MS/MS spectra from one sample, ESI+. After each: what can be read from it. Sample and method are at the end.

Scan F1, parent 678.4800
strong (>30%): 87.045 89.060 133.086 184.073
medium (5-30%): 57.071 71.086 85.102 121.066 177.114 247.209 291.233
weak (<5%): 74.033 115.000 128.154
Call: No formula scored well. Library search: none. RT = 5.2 min

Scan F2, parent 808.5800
strong (>30%): 86.096 [C5H12N+] 146.982 [C2H5NaO4P+] 184.073
medium (5-30%): 57.070 [C4H9+] 67.055 [C5H7+] 81.070 [C6H9+] 95.086 [C7H11+] 625.505 626.580
weak (<5%): 71.073 71.086 [C5H11+] 626.506 749.503 [C41H75NaO8P+ (loss of C3H9N)] 750.563
Call: A weak lead: PC 36:2, C44H84NO8P, [M+Na]+. A better scan would help confirm this. Confidence 0.64. RT = 5.5 min

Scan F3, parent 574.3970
strong (>30%): 73.029 [C3H5O2+] 89.060 [C4H9O2+] 133.086 [C6H13O3+]
medium (5-30%): 57.070 [C4H9+] 71.086 [C5H11+] 85.101 [C6H13+] 121.065 [C8H9O+] 147.081 [C10H11O+] 165.093 177.114 247.205 [C17H27O+] 291.232 [C19H31O2+] 403.241 529.386
Call: Tentatively CCCCCCCCCc1ccc(OCCOCCOCCOCCOCCOCCOCCC(=O)O)cc1 or a related isomer (C30H52O9, [M+NH4]+). Confidence 0.52. RT = 5.5 min.
Ranked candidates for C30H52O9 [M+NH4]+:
CCCCCCCCCc1ccc(OCCOCCOCCOCCOCCOCCOCCC(=O)O)cc1 (0.21)
CCCCCCCCCc1ccc(OCCOCCOCCOCCOCCOCCOCCOC=O)cc1 (in silico) (0.05)
something else (0.74)

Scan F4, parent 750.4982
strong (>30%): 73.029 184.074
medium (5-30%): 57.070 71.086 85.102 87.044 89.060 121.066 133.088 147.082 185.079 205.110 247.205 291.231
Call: No formula scored well. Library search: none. RT = 5.5 min

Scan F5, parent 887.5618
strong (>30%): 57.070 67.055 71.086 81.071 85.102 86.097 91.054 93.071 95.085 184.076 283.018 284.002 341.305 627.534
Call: No formula scored well. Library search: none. RT = 5.3 min

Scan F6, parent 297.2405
strong (>30%): 57.070 [C4H9+] 67.055 [C5H7+] 69.070 [C5H9+] 81.070 [C6H9+] 83.086 [C6H11+] 95.085 [C7H11+] 97.101 [C7H13+] 109.101 [C8H13+] 123.117 [C9H15+] 256.263 279.232 [C18H31O2+ (loss of H2O)] 297.240 [precursor]
medium (5-30%): 71.086 [C5H11+] 111.118 [C8H15+]
Call: Composition C18H33O3+; not identified further. A better scan would help confirm this. Confidence 0.97. RT = 5.3 min

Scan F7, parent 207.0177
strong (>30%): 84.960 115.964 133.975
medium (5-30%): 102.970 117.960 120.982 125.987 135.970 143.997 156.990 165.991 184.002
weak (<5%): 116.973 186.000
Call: Reads as inorganic or metal-containing ion. Confidence 0.80. RT = 5.3 min

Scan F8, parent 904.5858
strong (>30%): 86.097 95.085 [C7H11+] 184.073 [C5H15NO4P+] 341.306 [C21H41O3+] 627.535 [C41H71O4+]
medium (5-30%): 57.070 [C4H9+] 67.055 [C5H7+] 71.086 [C5H11+] 81.070 [C6H9+] 91.055 [C7H7+] 93.071 [C7H9+] 105.071 [C8H9+] 284.002 628.537 [C37H75NO4P+]
Call: Best ion formula, uncertain: C47H87NO13P+. Another ion of the same compound would help confirm this. Confidence 0.61. RT = 5.4 min

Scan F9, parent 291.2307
strong (>30%): 113.060 [C6H9O2+] 149.025 291.230 [precursor]
medium (5-30%): 57.071 [C4H9+] 71.086 [C5H11+] 85.066 [C5H9O+] 87.045 [C4H7O2+] 95.086 [C7H11+] 109.102 [C8H13+] 121.102 [C9H13+] 135.118 147.119 255.215 273.225
Call: Best ion formula, uncertain: C17H32NaO2+. Another ion of the same compound would help confirm this. Confidence 0.79. RT = 5.4 min

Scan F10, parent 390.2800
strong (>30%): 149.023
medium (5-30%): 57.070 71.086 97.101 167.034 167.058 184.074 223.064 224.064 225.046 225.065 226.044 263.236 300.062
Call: No formula scored well. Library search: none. RT = 5.3 min

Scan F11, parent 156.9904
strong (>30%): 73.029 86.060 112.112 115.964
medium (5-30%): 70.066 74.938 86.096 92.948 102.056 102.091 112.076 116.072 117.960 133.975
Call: Reads as inorganic or metal-containing ion. A better scan would help confirm this. Confidence 0.78. RT = 5.4 min

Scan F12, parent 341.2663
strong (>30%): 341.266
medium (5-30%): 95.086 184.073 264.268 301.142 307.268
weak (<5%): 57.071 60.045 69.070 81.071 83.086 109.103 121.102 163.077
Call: No formula scored well. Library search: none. RT = 5.4 min

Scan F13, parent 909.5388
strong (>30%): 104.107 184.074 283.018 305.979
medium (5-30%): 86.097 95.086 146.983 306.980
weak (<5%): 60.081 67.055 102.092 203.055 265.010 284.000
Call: No formula scored well. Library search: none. RT = 5.3 min

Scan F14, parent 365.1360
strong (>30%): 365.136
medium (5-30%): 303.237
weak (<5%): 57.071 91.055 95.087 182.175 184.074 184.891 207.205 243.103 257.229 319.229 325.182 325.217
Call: No formula scored well. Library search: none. RT = 5.2 min

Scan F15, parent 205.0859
strong (>30%): 149.023 [C8H5O3+ (loss of C4H8)]
medium (5-30%): 57.070 [C4H9+] 115.964 133.975 150.027
weak (<5%): 113.964 116.054 121.028 156.991 165.991 184.002
Call: C12H13O3+; most likely C12H12O3 as [M+H]+. No structure assigned. A better scan would help confirm this. Confidence 0.75. RT = 5.3 min

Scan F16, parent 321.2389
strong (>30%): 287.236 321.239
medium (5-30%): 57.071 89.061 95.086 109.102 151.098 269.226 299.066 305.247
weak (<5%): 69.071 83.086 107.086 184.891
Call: Candidate ion formulas, none certain: C18H34NaO3+ (score 0.09, explains 81%). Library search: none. RT = 5.4 min

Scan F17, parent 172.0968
strong (>30%): 87.044 [C4H7O2+ (loss of C4H7NO)]
medium (5-30%): 72.045 [C3H6NO+] 88.047 89.071 148.977 172.097 [precursor]
weak (<5%): 83.085 86.060 [C4H8NO+ (loss of C4H6O2)] 86.097 107.951 112.076 130.967 132.102 150.014
Call: Best ion formula, uncertain: C8H14NO3+. A better scan would help confirm this. Confidence 0.89. RT = 5.3 min

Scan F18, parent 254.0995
strong (>30%): 87.044 [C4H7O2+] 172.097 [C8H14NO3+ (loss of C2H3NaO2)]
medium (5-30%): 57.070 [C4H9+] 69.070 [C5H9+] 83.086 [C6H11+] 97.101 [C7H13+] 101.061 [C5H9O2+] 173.101 186.113 [C9H16NO3+ (loss of CHNaO2)] 194.079 [C8H13NNaO3+ (loss of C2H4O2)] 254.100 [precursor]
weak (<5%): 95.085 [C7H11+] 109.101 [C8H13+] 111.117
Call: [M+Na]+ of C10H17NO5; best candidate, uncertain: 2-[acetyl(2-acetyloxyethyl)amino]ethyl acetate, CC(=O)OCCN(CCOC(C)=O)C(C)=O. Confidence 0.62. RT = 5.5 min.
Ranked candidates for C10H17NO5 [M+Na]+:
2-[acetyl(2-acetyloxyethyl)amino]ethyl acetate, CC(=O)OCCN(CCOC(C)=O)C(C)=O (0.62)
something else (0.38)

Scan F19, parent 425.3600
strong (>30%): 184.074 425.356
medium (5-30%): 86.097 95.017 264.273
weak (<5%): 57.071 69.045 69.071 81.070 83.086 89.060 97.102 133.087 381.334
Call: No formula scored well. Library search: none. RT = 5.3 min

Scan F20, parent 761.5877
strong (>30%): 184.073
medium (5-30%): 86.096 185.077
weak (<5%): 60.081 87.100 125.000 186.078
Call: Probably PC 34:1, C42H82NO8P, as [M+H]+. The selected precursor is its M+1 isotope peak. Confidence 0.86. RT = 5.4 min

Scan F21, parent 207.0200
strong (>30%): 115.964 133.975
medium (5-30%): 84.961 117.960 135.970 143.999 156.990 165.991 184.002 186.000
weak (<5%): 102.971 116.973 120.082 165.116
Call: Reads as inorganic or metal-containing ion. A better scan would help confirm this. Confidence 0.78. RT = 5.4 min

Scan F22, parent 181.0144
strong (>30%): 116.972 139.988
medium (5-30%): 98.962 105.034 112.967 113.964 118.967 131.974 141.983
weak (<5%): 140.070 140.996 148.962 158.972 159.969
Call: Reads as inorganic or metal-containing ion. Confidence 0.80. RT = 5.4 min

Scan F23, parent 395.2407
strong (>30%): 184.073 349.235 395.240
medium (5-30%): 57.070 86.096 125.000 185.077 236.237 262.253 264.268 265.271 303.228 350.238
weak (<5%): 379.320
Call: Neutral losses: CH2O2 to 349.235. No formula scored well. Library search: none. RT = 5.2 min

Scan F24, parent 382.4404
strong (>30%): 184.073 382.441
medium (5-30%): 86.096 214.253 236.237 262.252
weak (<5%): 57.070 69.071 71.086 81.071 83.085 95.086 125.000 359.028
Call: No formula scored well. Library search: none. RT = 5.5 min

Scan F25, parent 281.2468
strong (>30%): 57.070 [C4H9+] 69.071 [C5H9+] 71.086 [C5H11+] 83.086 [C6H11+] 95.086 [C7H11+] 97.101 [C7H13+] 111.117 [C8H15+] 149.023 150.027 151.030 172.097 242.284
medium (5-30%): 81.071 [C6H9+] 109.102 [C8H13+]
Call: Composition C18H33O2+; not identified further. May be an in-source fragment. Confidence 0.99. RT = 5.3 min

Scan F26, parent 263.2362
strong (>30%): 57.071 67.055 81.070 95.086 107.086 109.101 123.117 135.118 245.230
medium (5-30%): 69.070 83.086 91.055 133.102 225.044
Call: No formula scored well. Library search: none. RT = 5.4 min

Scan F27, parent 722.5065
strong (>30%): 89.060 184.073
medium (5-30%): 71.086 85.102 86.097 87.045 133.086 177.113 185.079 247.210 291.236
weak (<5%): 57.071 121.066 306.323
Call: No formula scored well. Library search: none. RT = 5.2 min

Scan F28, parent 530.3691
strong (>30%): 71.086 [C5H11+] 73.029 [C3H5O2+] 89.060 121.065 [C8H9O+] 133.086 165.091 [C10H13O2+] 359.206 [C18H31O7+]
medium (5-30%): 57.070 [C4H9+] 85.101 [C6H13+] 177.112 209.120 247.205 [C17H27O+] 291.231 [C19H31O2+] 530.371 [precursor]
Call: Tentatively CCCCCCCCc1ccc(OCCOCCOCCOCCOCCOCCOCC=O)cc1 or a related isomer (C28H48O8, [M+NH4]+). Confidence 0.51. RT = 5.5 min

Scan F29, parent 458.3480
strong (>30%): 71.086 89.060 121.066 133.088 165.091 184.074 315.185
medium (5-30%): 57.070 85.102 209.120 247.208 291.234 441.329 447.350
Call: No formula scored well. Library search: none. RT = 5.3 min

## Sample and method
Acquired on: Q Exactive
Preparation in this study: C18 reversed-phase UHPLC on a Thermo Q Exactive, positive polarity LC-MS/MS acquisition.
Sample: run type: pooled QC; method: C18 RP-UHPLC, positive mode, Q Exactive
Study: ONR HumanStudy
Tags: Sleep
